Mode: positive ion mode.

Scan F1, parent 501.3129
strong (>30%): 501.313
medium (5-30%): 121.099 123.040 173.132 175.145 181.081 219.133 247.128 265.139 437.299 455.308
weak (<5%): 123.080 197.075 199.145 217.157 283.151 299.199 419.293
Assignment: Mass differences fit CH2O2 to 455.308, CH2O2 + H2O to 437.299. Formula candidates: C25H45N2O8+ (96% of fragment height). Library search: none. RT = 6.0 min

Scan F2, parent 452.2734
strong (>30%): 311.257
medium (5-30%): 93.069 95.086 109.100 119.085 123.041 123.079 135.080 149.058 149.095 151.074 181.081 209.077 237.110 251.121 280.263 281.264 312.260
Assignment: Tentatively the lipid LPE 16:1 (C21H42NO7P, [M+H]+). Confidence 0.59. RT = 6.5 min.
Annotated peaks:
  93.069 = C7H9+
  95.086 = C7H11+
  109.100 = C8H13+
  119.085 = C9H11+
  135.080 = C9H11O+
  149.058 = C9H9O2+
  149.095 = C10H13O+
  151.074 = C9H11O2+
  280.263 = C18H34NO+ (loss of C3H9O6P)
  311.257 = C19H35O3+ (loss of C2H8NO4P)

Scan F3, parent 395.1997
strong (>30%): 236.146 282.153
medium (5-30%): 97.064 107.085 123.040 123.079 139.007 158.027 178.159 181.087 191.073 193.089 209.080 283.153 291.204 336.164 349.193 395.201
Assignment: Mass differences fit CH2O2 to 349.193. Formula candidates: C20H31N2O4S+ (100% of fragment height). If right, neutral C20H30N2O4S, [M+H]+. If C20H31N2O4S+: fragments: 349.193 C19H29N2O2S+, 336.164 C18H26NO3S+, 291.204 C17H27N2O2+, 283.153 C19H23S+, 282.153 C15H24NO2S+, 191.073 C8H15O3S+, 181.087 C10H13O3+, 178.159 C12H20N+, 158.027 C6H8NO2S+, 139.007 C3H7O4S+, 107.085 C8H11+, 97.064 C6H9O+. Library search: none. RT = 6.9 min

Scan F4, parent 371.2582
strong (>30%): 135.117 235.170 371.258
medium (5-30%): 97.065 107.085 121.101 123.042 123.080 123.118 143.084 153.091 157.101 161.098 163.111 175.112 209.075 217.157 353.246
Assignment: Likely 3-oxochola-4,6-dien-24-oate, CC(CCC(=O)O)C1CCC2C3C=CC4=CC(=O)CCC4(C)C3CCC12C or a close isomer (C24H34O3, [M+H]+). Confidence 0.79. RT = 6.9 min.
Candidates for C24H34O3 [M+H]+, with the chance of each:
  3-oxochola-4,6-dien-24-oate, CC(CCC(=O)O)C1CCC2C3C=CC4=CC(=O)CCC4(C)C3CCC12C: 0.40
  C=CCC1CC2=CC(=O)CCC2(C)C2CCC3(C)C(CC(=O)O)CCC3C12: 0.03
  other: 0.57
Annotated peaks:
  97.065 = C6H9O+
  107.085 = C8H11+
  121.101 = C9H13+
  123.118 = C9H15+
  135.117 = C10H15+
  153.091 = C9H13O2+
  157.101 = C12H13+
  161.098 = C11H13O+
  163.111 = C11H15O+
  175.112 = C12H15O+ (loss of C12H20O2)
  217.157 = C15H21O+ (loss of C9H14O2)
  235.170 = C15H23O2+ (loss of C9H12O)
  353.246 = C24H33O2+ (loss of H2O)
  371.258 = C24H35O3+ precursor

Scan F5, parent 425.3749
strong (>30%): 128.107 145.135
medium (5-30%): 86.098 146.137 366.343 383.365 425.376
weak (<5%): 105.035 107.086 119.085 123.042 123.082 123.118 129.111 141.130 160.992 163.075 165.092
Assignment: C25H49N2O3+; most likely C25H48N2O3 as [M+H]+. No structure assigned. Confidence 0.88. RT = 7.2 min.
Annotated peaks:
  86.098 = C5H12N+
  105.035 = C7H5O+
  123.118 = C9H15+
  128.107 = C7H14NO+
  145.135 = C7H17N2O+
  383.365 = C23H47N2O2+ (loss of C2H2O)
  425.376 = C25H49N2O3+ precursor

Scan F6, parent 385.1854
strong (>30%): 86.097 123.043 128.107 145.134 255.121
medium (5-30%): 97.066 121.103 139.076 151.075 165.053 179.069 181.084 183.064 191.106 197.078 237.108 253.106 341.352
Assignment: Best ion formula, uncertain: C19H25N6OS+. This ion alone may not settle the call. Confidence 0.53. RT = 8.1 min.
Annotated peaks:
  86.097 = C5H12N+
  97.066 = C6H9O+
  121.103 = C9H13+
  128.107 = C7H14NO+
  145.134 = C7H17N2O+
  179.069 = C6H7N6O+
  181.084 = C6H9N6O+
  237.108 = C12H17N2OS+ (loss of C7H8N4)

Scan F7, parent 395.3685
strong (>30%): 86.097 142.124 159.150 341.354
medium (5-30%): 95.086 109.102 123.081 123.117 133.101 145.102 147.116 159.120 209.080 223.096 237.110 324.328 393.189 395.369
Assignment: Low-mass fragments fit 109.102 C8H13+, 86.097 C5H12N+. Commonly read as 86.097 (leucine or isoleucine immonium), though other structures fit. Formula: undetermined. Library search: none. RT = 8.3 min

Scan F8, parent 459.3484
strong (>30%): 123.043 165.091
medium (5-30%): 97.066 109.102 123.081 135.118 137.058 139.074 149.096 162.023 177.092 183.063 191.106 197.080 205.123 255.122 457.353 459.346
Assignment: Best ion formula, uncertain: C29H47O4+. Confidence 0.54. RT = 8.4 min.
Annotated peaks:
  97.066 = C6H9O+
  109.102 = C8H13+
  135.118 = C10H15+
  139.074 = C8H11O2+
  149.096 = C10H13O+
  165.091 = C10H13O2+
  177.092 = C11H13O2+
  191.106 = C12H15O2+
  197.080 = C10H13O4+
  205.123 = C13H17O2+
  459.346 = C29H47O4+ precursor

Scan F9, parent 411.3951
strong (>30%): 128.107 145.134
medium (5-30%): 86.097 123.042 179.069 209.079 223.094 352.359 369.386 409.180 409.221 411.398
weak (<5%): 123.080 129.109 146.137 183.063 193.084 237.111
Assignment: C25H51N2O2+; most likely C25H50N2O2 as [M+H]+. No structure assigned. Confidence 0.76. RT = 8.8 min.
Candidates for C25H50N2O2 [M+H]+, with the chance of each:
  CCCCCCCCCCCCCCCCCC(=O)NCCCCCNC(C)=O (in silico): 0.20
  other: 0.80
Annotated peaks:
  86.097 = C5H12N+
  128.107 = C7H14NO+
  145.134 = C7H17N2O+
  352.359 = C23H46NO+ (loss of C2H5NO)
  369.386 = C23H49N2O+ (loss of C2H2O)
  411.398 = C25H51N2O2+ precursor

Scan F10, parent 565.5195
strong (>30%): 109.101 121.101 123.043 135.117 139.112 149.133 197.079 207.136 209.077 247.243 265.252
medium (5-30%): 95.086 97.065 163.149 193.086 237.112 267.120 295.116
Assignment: Best ion formula, uncertain: C36H69O4+. Likely class: Fatty Acyls. Confidence 0.56. RT = 8.9 min.
Annotated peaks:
  95.086 = C7H11+
  97.065 = C6H9O+
  109.101 = C8H13+
  121.101 = C9H13+
  135.117 = C10H15+
  139.112 = C9H15O+
  149.133 = C11H17+
  163.149 = C12H19+
  247.243 = C18H31+
  265.252 = C18H33O+

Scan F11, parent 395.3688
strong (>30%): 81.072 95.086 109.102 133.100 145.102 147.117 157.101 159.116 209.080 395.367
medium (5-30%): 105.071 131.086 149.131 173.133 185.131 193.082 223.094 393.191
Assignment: C29H47+; most likely C29H50O2 as [M+H-2H2O]+. No structure assigned. Likely class: Steroids and steroid derivatives. Confidence 0.86. RT = 9.6 min.
Candidates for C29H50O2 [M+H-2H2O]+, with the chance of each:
  Ikshusterol, CCC(CCC(C)C1CCC2C3C(O)C=C4CC(O)CCC4(C)C3CCC12C)C(C)C: 0.13
  other: 0.87
Annotated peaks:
  81.072 = C6H9+
  95.086 = C7H11+
  105.071 = C8H9+
  109.102 = C8H13+
  131.086 = C10H11+
  133.100 = C10H13+
  145.102 = C11H13+
  147.117 = C11H15+
  157.101 = C12H13+
  159.116 = C12H15+
  173.133 = C13H17+
  395.367 = C29H47+ precursor

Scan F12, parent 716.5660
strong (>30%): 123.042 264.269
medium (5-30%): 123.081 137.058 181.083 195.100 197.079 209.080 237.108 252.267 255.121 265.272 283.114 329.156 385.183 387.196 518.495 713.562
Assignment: Best ion formula, uncertain: C40H78NO9+. RT = 10.1 min

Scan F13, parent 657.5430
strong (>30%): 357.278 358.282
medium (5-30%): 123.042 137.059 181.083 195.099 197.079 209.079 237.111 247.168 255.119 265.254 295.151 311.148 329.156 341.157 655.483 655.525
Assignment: Best ion formula, uncertain: C42H73O5+. This ion alone may not settle the call. RT = 10.2 min

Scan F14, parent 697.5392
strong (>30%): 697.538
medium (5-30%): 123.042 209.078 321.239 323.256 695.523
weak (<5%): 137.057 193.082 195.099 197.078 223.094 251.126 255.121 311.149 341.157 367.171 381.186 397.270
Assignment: C42H74NaO6+; most likely C42H74O6 as [M+Na]+. No structure assigned. Likely class: Steroids and steroid derivatives. This ion alone may not settle the call. Confidence 0.80. RT = 10.2 min.
Annotated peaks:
  137.057 = C6H10NaO2+
  193.082 = C9H14NaO3+
  195.099 = C9H16NaO3+
  197.078 = C8H14NaO4+
  223.094 = C10H16NaO4+
  321.239 = C18H34NaO3+
  397.270 = C24H38NaO3+
  697.538 = C42H74NaO6+ precursor

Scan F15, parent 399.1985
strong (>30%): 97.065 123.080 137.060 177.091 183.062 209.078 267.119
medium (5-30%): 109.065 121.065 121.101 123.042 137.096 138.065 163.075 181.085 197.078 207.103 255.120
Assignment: Best ion formula, uncertain: C18H32NaO8+. This ion alone may not settle the call. Confidence 0.84. RT = 10.4 min.
Annotated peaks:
  97.065 = C6H9O+
  109.065 = C7H9O+
  121.065 = C8H9O+
  183.062 = C7H12NaO4+
  197.078 = C8H14NaO4+
  207.103 = C12H15O3+ (loss of C6H17NaO5)
  255.120 = C11H20NaO5+ (loss of C7H12O3)
  267.119 = C12H20NaO5+ (loss of C6H12O3)

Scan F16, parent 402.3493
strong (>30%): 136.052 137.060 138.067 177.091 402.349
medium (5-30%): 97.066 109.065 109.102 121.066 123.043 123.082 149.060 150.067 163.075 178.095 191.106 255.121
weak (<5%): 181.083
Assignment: Formula candidates: C25H44N3O+ (86% of fragment height). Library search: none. RT = 10.4 min

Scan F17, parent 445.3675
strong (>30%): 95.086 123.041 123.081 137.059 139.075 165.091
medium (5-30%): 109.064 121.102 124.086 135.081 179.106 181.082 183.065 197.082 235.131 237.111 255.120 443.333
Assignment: Formula candidates: C24H49N2O5+ (82% of fragment height). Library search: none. RT = 10.5 min

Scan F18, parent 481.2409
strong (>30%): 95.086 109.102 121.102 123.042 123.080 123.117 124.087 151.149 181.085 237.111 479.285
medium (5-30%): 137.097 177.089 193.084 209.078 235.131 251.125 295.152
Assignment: Low-mass fragments fit 121.102 C9H13+, 95.086 C7H11+. Formula: undetermined. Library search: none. RT = 10.9 min

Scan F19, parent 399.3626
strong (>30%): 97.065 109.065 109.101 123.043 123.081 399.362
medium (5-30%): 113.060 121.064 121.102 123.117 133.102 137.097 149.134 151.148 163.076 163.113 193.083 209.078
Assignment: C28H47O+; most likely C28H46O as [M+H]+. No structure assigned. Confidence 0.90. RT = 10.9 min.
Candidates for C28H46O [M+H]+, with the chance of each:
  campest-4-en-3-one, CC(C)C(C)CCC(C)C1CCC2C3CCC4=CC(=O)CCC4(C)C3CCC12C: 0.25
  CC(C)CCCC(C)C1CCC2C3C(C)CC4=CC(=O)CCC4(C)C3CCC12C: 0.14
  CCC(C)CCCC(C)C1CCC2C3CCC4=CC(=O)CCC4(C)C3CCC12C: 0.10
  CC(C)CCCC(C)C1CCC2(C)C3CCC4=CC(=O)CCC4(C)C3CCC12C: 0.06
  other: 0.45
Annotated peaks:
  97.065 = C6H9O+
  109.065 = C7H9O+
  109.101 = C8H13+
  121.064 = C8H9O+
  121.102 = C9H13+
  123.117 = C9H15+
  133.102 = C10H13+
  137.097 = C9H13O+
  149.134 = C11H17+
  151.148 = C11H19+
  163.113 = C11H15O+
  399.362 = C28H47O+ precursor

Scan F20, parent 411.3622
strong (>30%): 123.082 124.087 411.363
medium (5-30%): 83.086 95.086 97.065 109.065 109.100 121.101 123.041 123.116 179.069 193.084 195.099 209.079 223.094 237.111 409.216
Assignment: Composition C29H47O+; not identified further. This ion alone may not settle the call. RT = 10.9 min

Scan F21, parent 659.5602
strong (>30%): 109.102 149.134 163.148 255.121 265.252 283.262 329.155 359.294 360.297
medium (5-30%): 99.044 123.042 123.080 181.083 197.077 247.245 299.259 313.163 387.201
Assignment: C42H75O5+; most likely C42H74O5 as [M+H]+. No structure assigned. Confidence 0.84. RT = 11.0 min.
Annotated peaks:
  99.044 = C5H7O2+
  109.102 = C8H13+
  149.134 = C11H17+
  163.148 = C12H19+
  247.245 = C18H31+
  255.121 = C13H19O5+
  265.252 = C18H33O+
  283.262 = C18H35O2+
  299.259 = C18H35O3+
  359.294 = C24H39O2+

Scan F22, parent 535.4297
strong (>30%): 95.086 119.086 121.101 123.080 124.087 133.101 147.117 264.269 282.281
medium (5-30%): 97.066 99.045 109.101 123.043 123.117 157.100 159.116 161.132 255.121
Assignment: Formula candidates: C28H59N2O7+ (95% of fragment height). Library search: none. RT = 11.1 min

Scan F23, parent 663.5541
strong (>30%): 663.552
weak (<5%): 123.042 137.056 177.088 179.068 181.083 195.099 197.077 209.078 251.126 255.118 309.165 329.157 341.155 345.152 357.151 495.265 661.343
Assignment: Formula candidates: C39H76NaO6+ (87% of fragment height). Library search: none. RT = 12.0 min

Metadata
Species: Homo sapiens
MS platform: maXis
Study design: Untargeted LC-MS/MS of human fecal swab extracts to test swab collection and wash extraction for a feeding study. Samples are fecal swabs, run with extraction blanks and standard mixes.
Sample metadata: extract: 90% ethanol, resuspended in 50% methanol; method: C18 RP-UHPLC, positive ESI, Bruker maXis Impact HD; material: feces (swab extract)
Dataset: feeding study
